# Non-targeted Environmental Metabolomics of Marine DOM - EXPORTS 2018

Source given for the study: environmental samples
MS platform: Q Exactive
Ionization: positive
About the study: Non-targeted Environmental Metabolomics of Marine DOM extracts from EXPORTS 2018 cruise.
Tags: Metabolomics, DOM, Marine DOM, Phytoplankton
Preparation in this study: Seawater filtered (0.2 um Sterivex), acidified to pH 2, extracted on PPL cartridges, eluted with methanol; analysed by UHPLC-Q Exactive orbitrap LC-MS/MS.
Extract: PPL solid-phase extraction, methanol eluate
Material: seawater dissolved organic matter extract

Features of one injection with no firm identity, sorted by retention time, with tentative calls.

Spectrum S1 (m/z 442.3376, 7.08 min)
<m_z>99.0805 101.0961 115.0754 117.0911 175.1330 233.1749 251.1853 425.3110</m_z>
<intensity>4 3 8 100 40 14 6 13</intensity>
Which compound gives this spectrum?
[M+NH4]+ of C21H44O8, probably PPG (7), CC(O)COC(C)COC(C)COC(C)COC(C)COC(C)COC(C)CO. Class: Organooxygen compounds. Confidence 0.76.
Peaks:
- 425.3110 C21H45O8+
- 251.1853 C12H27O5+
- 233.1749 C12H25O4+
- 175.1330 C9H19O3+
- 117.0911 C6H13O2+
- 115.0754 C6H11O2+
- 99.0805 C6H11O+
Structure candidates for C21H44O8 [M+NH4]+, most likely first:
- PPG (7), CC(O)COC(C)COC(C)COC(C)COC(C)COC(C)COC(C)CO 76%
- CC(O)COCC(C)OCC(C)OCC(C)OCC(C)OCC(C)OCC(C)O 4%
- other 20%

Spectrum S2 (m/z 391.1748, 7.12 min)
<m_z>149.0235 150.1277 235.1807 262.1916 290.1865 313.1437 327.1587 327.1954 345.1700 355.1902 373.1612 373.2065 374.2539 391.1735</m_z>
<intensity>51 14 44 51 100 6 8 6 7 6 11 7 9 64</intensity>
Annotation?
The ion is C21H27O7+. This scan alone may not settle the call.

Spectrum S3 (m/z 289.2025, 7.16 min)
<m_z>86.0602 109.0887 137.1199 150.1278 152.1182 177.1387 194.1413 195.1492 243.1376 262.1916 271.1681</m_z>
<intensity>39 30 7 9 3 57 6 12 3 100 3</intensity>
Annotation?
Losses from the precursor: HCN to 262.1916. Small ions: 150.1278 C10H16N+, 86.0602 C4H8NO+. Ranked ion formulas (unconfirmed): C16H25N4O+ (89% of fragment height). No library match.

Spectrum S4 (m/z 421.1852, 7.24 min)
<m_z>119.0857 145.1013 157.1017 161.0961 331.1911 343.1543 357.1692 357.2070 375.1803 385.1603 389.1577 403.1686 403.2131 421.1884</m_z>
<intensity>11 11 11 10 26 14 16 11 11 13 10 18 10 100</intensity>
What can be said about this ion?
Tentative composition C22H29O8+. Confidence 0.57.
Peaks:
- 421.1884 precursor
- 375.1803 C21H27O6+
- 357.1692 C21H25O5+
- 343.1543 C20H23O5+
- 331.1911 C20H27O4+
- 161.0961 C11H13O+
- 157.1017 C12H13+
- 145.1013 C11H13+
- 119.0857 C9H11+

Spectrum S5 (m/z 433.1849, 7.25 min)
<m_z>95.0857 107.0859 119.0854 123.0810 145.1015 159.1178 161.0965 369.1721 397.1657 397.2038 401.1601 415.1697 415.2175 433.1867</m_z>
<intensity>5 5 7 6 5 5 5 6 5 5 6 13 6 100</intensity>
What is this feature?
Tentative composition C23H29O8+. This scan alone may not settle the call. Confidence 0.81.
Peaks:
- 433.1867 precursor
- 401.1601 C22H25O7+
- 397.1657 C23H25O6+
- 161.0965 C11H13O+
- 159.1178 C12H15+
- 145.1015 C11H13+
- 123.0810 C8H11O+
- 119.0854 C9H11+
- 107.0859 C8H11+
- 95.0857 C7H11+

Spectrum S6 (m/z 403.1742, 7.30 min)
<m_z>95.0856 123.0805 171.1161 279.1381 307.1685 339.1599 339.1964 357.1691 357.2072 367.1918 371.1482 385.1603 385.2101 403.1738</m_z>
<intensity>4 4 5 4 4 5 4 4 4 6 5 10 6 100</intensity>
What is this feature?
Tentative composition C20H28NaO7+. This scan alone may not settle the call. Confidence 0.70.
Peaks:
- 403.1738 precursor
- 279.1381 C19H19O2+
- 171.1161 C13H15+
- 123.0805 C8H11O+
- 95.0856 C7H11+

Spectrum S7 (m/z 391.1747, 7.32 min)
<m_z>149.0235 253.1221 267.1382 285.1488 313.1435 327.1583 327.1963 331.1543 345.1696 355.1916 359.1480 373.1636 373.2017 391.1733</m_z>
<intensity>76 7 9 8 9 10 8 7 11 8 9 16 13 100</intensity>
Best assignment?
Likely formula C21H26O7 ([M+H]+, ion C21H27O7+). Confidence 0.79.
Peaks:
- 391.1733 precursor
- 345.1696 C20H25O5+
- 331.1543 C19H23O5+
- 313.1435 C19H21O4+
- 285.1488 C18H21O3+
- 267.1382 C18H19O2+
- 253.1221 C17H17O2+
- 149.0235 C8H5O3+

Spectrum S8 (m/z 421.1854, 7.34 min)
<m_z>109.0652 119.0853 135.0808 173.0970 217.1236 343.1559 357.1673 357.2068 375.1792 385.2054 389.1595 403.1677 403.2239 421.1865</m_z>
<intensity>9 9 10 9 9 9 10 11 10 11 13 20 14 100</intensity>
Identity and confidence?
Tentative composition C22H29O8+. Confidence 0.81.
Peaks:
- 421.1865 precursor
- 389.1595 C21H25O7+
- 173.0970 C12H13O+
- 135.0808 C9H11O+
- 119.0853 C9H11+
- 109.0652 C7H9O+

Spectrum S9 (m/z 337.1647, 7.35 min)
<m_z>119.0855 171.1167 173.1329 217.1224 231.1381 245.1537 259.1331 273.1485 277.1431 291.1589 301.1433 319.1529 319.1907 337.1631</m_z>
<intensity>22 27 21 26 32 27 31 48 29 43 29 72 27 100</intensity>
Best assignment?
Likely formula C18H24O6 ([M+H]+, ion C18H25O6+). Confidence 0.97.
Peaks:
- 337.1631 precursor
- 301.1433 C18H21O4+
- 291.1589 C17H23O4+
- 277.1431 C16H21O4+
- 273.1485 C17H21O3+
- 259.1331 C16H19O3+
- 245.1537 C16H21O2+
- 231.1381 C15H19O2+
- 217.1224 C14H17O2+
- 173.1329 C13H17+
- 171.1167 C13H15+
- 119.0855 C9H11+

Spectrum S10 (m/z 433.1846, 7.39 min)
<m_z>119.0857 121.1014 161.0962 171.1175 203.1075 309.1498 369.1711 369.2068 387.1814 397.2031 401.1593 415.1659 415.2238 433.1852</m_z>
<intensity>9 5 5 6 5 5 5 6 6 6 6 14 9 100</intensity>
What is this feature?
Tentative composition C23H29O8+. This scan alone may not settle the call. Confidence 0.71.
Peaks:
- 433.1852 precursor
- 401.1593 C22H25O7+
- 387.1814 C22H27O6+
- 369.1711 C22H25O5+
- 203.1075 C13H15O2+
- 171.1175 C13H15+
- 161.0962 C11H13O+
- 121.1014 C9H13+
- 119.0857 C9H11+

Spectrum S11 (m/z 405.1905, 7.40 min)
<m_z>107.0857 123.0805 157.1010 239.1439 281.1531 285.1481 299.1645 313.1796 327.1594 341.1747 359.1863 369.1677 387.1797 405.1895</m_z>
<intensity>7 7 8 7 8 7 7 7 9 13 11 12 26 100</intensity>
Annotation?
Likely formula C22H28O7 ([M+H]+, ion C22H29O7+). Confidence 0.86.
Peaks:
- 405.1895 precursor
- 387.1797 C22H27O6+
- 359.1863 C21H27O5+
- 341.1747 C21H25O4+
- 327.1594 C20H23O4+
- 313.1796 C20H25O3+
- 299.1645 C19H23O3+
- 285.1481 C18H21O3+
- 281.1531 C19H21O2+
- 239.1439 C17H19O+
- 157.1010 C12H13+
- 123.0805 C8H11O+
- 107.0857 C8H11+

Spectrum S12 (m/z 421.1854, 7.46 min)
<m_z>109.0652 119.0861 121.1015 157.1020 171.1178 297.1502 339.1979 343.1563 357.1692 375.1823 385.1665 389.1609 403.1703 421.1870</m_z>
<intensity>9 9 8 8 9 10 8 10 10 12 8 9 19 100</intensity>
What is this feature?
Likely formula C22H28O8 ([M+H]+, ion C22H29O8+). Confidence 0.83.
Peaks:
- 421.1870 precursor
- 389.1609 C21H25O7+
- 357.1692 C21H25O5+
- 171.1178 C13H15+
- 157.1020 C12H13+
- 121.1015 C9H13+
- 119.0861 C9H11+
- 109.0652 C7H9O+
Structure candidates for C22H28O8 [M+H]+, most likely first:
- COC1=C(OC)C(=O)C2(C)C(C1)CC1OC(=O)CC3C(CO)=C(OC)C(=O)C2C13C 15%
- other 85%

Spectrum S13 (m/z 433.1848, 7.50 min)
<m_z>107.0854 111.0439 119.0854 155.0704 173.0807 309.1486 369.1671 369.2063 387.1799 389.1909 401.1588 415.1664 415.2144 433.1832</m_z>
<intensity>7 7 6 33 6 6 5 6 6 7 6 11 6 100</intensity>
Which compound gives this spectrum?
Losses from the precursor: CH4O to 401.1588, CH2O2 to 387.1799. Small ions: 155.0704 C8H11O3+, 119.0854 C9H11+, 111.0439 C6H7O2+, 107.0854 C8H11+. No formula scored well. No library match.

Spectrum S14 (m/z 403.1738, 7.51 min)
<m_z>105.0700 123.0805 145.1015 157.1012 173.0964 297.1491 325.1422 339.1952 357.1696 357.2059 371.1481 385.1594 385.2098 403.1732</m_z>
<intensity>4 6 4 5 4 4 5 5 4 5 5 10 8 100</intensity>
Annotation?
Tentative composition C20H28NaO7+. This scan alone may not settle the call. Confidence 0.71.
Peaks:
- 403.1732 precursor
- 325.1422 C18H22NaO4+
- 297.1491 C19H21O3+
- 173.0964 C12H13O+
- 157.1012 C12H13+
- 145.1015 C11H13+
- 123.0805 C8H11O+
- 105.0700 C8H9+

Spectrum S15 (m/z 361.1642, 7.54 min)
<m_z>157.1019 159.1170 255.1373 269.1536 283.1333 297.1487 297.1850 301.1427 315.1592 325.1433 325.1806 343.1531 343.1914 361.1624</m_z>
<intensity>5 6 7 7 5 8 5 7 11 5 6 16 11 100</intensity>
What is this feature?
Losses from the precursor: H2O to 343.1531, CH2O2 to 315.1592, C2H4O2 to 301.1427, CH2O2 + H2O to 297.1487. Small ions: 159.1170 C12H15+. No formula scored well. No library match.

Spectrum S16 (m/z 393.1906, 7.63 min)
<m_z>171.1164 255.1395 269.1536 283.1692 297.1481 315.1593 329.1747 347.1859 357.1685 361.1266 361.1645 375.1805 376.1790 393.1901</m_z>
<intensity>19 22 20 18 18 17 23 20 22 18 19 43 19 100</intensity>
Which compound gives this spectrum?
Likely formula C21H28O7 ([M+H]+, ion C21H29O7+). Confidence 0.87.
Peaks:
- 393.1901 precursor
- 375.1805 C21H27O6+
- 361.1645 C20H25O6+
- 347.1859 C20H27O5+
- 329.1747 C20H25O4+
- 315.1593 C19H23O4+
- 297.1481 C19H21O3+
- 283.1692 C19H23O2+
- 269.1536 C18H21O2+
- 171.1164 C13H15+

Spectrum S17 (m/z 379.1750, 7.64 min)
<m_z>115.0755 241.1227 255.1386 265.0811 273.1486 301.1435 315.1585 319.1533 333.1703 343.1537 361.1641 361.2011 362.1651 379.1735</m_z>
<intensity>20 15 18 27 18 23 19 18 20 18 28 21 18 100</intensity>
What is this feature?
Likely formula C20H26O7 ([M+H]+, ion C20H27O7+). Confidence 0.83.
Peaks:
- 379.1735 precursor
- 361.1641 C20H25O6+
- 343.1537 C20H23O5+
- 333.1703 C19H25O5+
- 319.1533 C18H23O5+
- 315.1585 C19H23O4+
- 301.1435 C18H21O4+
- 273.1486 C17H21O3+
- 255.1386 C17H19O2+
- 241.1227 C16H17O2+
- 115.0755 C6H11O2+

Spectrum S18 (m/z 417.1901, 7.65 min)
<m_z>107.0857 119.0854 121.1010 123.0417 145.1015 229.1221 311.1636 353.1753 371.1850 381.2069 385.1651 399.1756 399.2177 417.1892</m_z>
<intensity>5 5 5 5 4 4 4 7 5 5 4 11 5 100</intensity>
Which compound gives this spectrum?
Tentative composition C21H30NaO7+. This ion alone may not settle the call. Confidence 0.59.
Peaks:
- 417.1892 precursor
- 311.1636 C20H23O3+
- 229.1221 C15H17O2+
- 145.1015 C11H13+
- 123.0417 C5H8NaO2+
- 121.1010 C9H13+
- 119.0854 C9H11+
- 107.0857 C8H11+

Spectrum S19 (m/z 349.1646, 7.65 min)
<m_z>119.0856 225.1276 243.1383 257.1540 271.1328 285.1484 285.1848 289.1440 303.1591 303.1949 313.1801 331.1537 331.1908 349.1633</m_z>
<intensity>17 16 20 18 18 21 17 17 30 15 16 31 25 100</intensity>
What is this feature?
Likely formula C19H24O6 ([M+H]+, ion C19H25O6+). Confidence 0.87.
Peaks:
- 349.1633 precursor
- 331.1537 C19H23O5+
- 303.1591 C18H23O4+
- 289.1440 C17H21O4+
- 285.1484 C18H21O3+
- 271.1328 C17H19O3+
- 257.1540 C17H21O2+
- 243.1383 C16H19O2+
- 225.1276 C16H17O+
- 119.0856 C9H11+

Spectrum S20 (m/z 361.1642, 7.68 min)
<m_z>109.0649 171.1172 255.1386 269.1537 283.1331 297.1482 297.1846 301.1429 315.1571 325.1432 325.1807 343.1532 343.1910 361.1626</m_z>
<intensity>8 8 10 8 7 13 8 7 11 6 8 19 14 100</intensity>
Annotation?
Losses from the precursor: H2O to 343.1532, 2 H2O to 325.1432, C2H4O2 to 301.1429, CH2O2 + H2O to 297.1482. Small ions: 171.1172 C13H15+, 109.0649 C7H9O+. No formula scored well. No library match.

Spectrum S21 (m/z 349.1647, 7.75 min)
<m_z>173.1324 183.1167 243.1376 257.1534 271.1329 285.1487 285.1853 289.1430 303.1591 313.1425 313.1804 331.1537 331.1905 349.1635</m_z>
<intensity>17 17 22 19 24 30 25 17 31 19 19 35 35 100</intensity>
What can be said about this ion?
Likely formula C19H24O6 ([M+H]+, ion C19H25O6+). Confidence 0.88.
Peaks:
- 349.1635 precursor
- 331.1537 C19H23O5+
- 303.1591 C18H23O4+
- 289.1430 C17H21O4+
- 285.1487 C18H21O3+
- 271.1329 C17H19O3+
- 257.1534 C17H21O2+
- 243.1376 C16H19O2+
- 183.1167 C14H15+
- 173.1324 C13H17+

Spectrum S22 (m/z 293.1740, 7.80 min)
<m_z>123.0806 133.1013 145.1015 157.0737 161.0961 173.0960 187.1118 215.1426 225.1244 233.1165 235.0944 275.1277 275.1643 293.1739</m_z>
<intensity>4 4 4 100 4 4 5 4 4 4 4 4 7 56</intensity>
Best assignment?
Tentative composition C17H25O4+. This scan alone may not settle the call. Much of the strong signal is not assigned to this ion.

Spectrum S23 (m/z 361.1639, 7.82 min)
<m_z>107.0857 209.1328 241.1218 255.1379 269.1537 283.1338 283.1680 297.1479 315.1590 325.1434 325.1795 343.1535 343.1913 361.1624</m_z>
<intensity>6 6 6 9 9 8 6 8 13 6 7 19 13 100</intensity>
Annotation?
Losses from the precursor: H2O to 343.1535, 2 H2O to 325.1434, CH2O2 to 315.1590, CH2O2 + H2O to 297.1479. Small ions: 107.0857 C8H11+. No formula scored well. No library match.

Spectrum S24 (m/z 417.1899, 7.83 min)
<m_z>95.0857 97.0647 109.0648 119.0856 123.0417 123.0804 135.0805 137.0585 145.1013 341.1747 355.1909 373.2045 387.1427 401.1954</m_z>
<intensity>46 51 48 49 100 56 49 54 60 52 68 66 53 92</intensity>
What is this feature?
Tentative composition C23H29O7+. This scan alone may not settle the call. Confidence 0.73.
Peaks:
- 355.1909 C22H27O4+
- 341.1747 C21H25O4+
- 145.1013 C11H13+
- 135.0805 C9H11O+
- 123.0804 C8H11O+
- 119.0856 C9H11+
- 109.0648 C7H9O+
- 97.0647 C6H9O+
- 95.0857 C7H11+

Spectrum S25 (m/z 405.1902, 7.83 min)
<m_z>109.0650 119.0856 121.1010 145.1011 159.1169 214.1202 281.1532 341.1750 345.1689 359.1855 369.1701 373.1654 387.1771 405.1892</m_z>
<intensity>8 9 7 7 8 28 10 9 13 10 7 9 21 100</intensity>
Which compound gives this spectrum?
Tentative composition C22H29O7+. Confidence 0.63.
Peaks:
- 405.1892 precursor
- 373.1654 C21H25O6+
- 369.1701 C22H25O5+
- 359.1855 C21H27O5+
- 345.1689 C20H25O5+
- 341.1750 C21H25O4+
- 281.1532 C19H21O2+
- 159.1169 C12H15+
- 145.1011 C11H13+
- 121.1010 C9H13+
- 119.0856 C9H11+
- 109.0650 C7H9O+

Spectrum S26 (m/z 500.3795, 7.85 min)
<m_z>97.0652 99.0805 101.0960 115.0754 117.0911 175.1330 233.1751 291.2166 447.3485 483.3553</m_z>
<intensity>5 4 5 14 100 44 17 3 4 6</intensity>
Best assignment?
[M+NH4]+ of C24H50O9, probably PPG (8), CC(O)COC(C)COC(C)COC(C)COC(C)COC(C)COC(C)COC(C)CO. Class: Organooxygen compounds. Confidence 0.75.
Peaks:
- 233.1751 C12H25O4+
- 175.1330 C9H19O3+
- 117.0911 C6H13O2+
- 115.0754 C6H11O2+
- 101.0960 C6H13O+
- 99.0805 C6H11O+
- 97.0652 C6H9O+
Structure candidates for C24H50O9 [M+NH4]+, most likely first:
- PPG (8), CC(O)COC(C)COC(C)COC(C)COC(C)COC(C)COC(C)COC(C)CO 75%
- OCCCOCCCOCCCOCCCOCCCOCCCOCCCOCCCO 5%
- CC(O)COC(C)COC(C)COC(C)COCC(C)OCC(C)OCC(C)OCC(C)O 4%
- other 16%

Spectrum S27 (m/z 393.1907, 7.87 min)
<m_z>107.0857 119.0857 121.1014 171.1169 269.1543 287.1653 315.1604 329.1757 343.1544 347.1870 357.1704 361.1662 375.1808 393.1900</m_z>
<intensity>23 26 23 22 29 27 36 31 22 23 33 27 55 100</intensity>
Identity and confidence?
Likely formula C21H28O7 ([M+H]+, ion C21H29O7+). Confidence 0.86.
Peaks:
- 393.1900 precursor
- 375.1808 C21H27O6+
- 357.1704 C21H25O5+
- 343.1544 C20H23O5+
- 329.1757 C20H25O4+
- 287.1653 C18H23O3+
- 269.1543 C18H21O2+
- 171.1169 C13H15+
- 121.1014 C9H13+
- 119.0857 C9H11+
- 107.0857 C8H11+

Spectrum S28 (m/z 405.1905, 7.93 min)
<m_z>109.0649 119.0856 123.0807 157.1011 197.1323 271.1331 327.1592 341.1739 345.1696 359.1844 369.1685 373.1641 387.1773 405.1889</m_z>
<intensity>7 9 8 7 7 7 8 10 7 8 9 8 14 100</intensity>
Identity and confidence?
Likely formula C22H28O7 ([M+H]+, ion C22H29O7+). Confidence 0.85.
Peaks:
- 405.1889 precursor
- 373.1641 C21H25O6+
- 359.1844 C21H27O5+
- 345.1696 C20H25O5+
- 327.1592 C20H23O4+
- 271.1331 C17H19O3+
- 197.1323 C15H17+
- 157.1011 C12H13+
- 123.0807 C8H11O+
- 119.0856 C9H11+
- 109.0649 C7H9O+

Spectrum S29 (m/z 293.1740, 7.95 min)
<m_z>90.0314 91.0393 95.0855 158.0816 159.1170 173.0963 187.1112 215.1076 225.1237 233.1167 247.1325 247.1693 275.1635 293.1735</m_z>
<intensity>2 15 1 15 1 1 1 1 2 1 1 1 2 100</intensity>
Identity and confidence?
Tentative composition C17H25O4+. This scan alone may not settle the call. Confidence 0.81.
Peaks:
- 293.1735 precursor
- 275.1635 C17H23O3+
- 247.1693 C16H23O2+
- 247.1325 C15H19O3+
- 233.1167 C14H17O3+
- 215.1076 C14H15O2+
- 187.1112 C13H15O+
- 173.0963 C12H13O+
- 159.1170 C12H15+
- 95.0855 C7H11+
- 91.0393 C3H7O3+
